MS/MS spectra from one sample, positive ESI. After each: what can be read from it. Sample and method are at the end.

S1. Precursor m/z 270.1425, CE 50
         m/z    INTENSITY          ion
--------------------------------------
    270.1437           48 C10H21N3NaO4+ (precursor)
    142.0479           59 C4H9NNaO3+
    112.8545           44
    110.0712          100    C5H8N3+
     86.0972           60    C5H12N+
     84.0812           59    C5H10N+
Annotation?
Ion formula probably C10H21N3NaO4+. Class: Carboxylic acids and derivatives. This scan alone may not settle the call. (p = 0.83). tR 841 s.
Ranked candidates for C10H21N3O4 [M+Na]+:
  0.10 Lysyl threonine, CC(O)C(NC(=O)C(N)CCCCN)C(=O)O
  0.90 other

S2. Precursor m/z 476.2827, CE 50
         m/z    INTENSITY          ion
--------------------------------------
    448.6954            8
    438.1829           10
    340.8599           10
    258.1555           13 C10H20N5O3+
    163.0869            9  C9H11N2O+
    147.1122           11 C6H15N2O2+
    129.1024           14  C6H13N2O+
    112.0867           27   C5H10N3+
     86.0965           14    C5H12N+
     84.0809           37    C5H10N+
     72.0808           12    C4H10N+
     70.0651          100     C4H8N+
     60.0555           14
Annotation?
Ion formula probably C19H38N7O7+. (p = 0.51). tR 838 s.

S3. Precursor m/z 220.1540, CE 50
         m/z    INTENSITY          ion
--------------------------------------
    203.1274            5 C10H19O4+ loss of NH3
    148.1155            3
    135.8880            3
     86.0875           14
     85.0841           42
     84.0808          100    C5H10N+
     81.0979            3
     56.0494            4
Identity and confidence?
Ion formula probably C10H22NO4+. (p = 0.57). tR 839 s.

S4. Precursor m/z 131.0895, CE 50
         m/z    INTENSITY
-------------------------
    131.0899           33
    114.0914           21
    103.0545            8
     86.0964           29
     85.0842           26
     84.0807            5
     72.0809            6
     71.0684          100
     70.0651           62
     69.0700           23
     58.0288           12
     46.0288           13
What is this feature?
The ion is C6H12NO2+. What was isolated is the M+1 isotope of that ion. The spectrum may be mixed. tR 839 s.

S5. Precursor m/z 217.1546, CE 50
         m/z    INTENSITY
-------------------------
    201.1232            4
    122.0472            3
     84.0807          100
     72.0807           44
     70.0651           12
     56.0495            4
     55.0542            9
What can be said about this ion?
Fragments with one fitting formula: 84.0807 C5H10N+, 72.0807 C4H10N+, 70.0651 C4H8N+, 55.0542 C4H7+. tR 840 s.

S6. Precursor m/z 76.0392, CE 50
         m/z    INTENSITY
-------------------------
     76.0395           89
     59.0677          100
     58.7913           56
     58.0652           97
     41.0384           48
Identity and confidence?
Ion formula probably C2H6NO2+. Some main peaks are unassigned, so the spectrum may be mixed. tR 840 s.

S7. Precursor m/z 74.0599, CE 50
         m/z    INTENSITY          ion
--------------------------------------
     74.0599          100 C3H8NO+ (precursor)
     57.0336           51 C3H5O+ loss of NH3
     56.0495           91 C3H6N+ loss of H2O
     51.4942            7
     49.7872            7
     44.5553            9
     40.5034            6
Identity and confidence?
Ion C3H8NO+, likely [M+H]+ of C3H7NO; structure open. (p = 0.89). tR 838 s.
Ranked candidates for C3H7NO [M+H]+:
  0.39 Aminoacetone, CC(=O)CN
  0.09 Propanamide, CCC(N)=O
  0.03 2-aminoprop-2-en-1-ol, C=C(N)CO
  0.49 other

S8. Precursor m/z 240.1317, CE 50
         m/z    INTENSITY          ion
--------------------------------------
    240.1331           76 C9H19N3NaO3+ (precursor)
    169.0950           57 C6H14N2NaO2+ loss of C3H5NO
    151.0838           90 C6H12N2NaO+ loss of C3H7NO2
     84.0807          100    C5H10N+
     55.9030           61
What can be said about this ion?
[M+Na]+ of C9H19N3O3; a weak lead is lysyl-alanine, CC(NC(=O)C(N)CCCCN)C(=O)O or something close to it. Class: Carboxylic acids and derivatives. This ion alone may not settle the call. (p = 0.60). tR 838 s.

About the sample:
Organism or sample type: Escherichia coli
Instrument: Thermo Orbitrap Exploris 240
Sample: material: culture supernatant; dose: 4x MIC; time: 4 h; strain: clinical isolate
Dataset: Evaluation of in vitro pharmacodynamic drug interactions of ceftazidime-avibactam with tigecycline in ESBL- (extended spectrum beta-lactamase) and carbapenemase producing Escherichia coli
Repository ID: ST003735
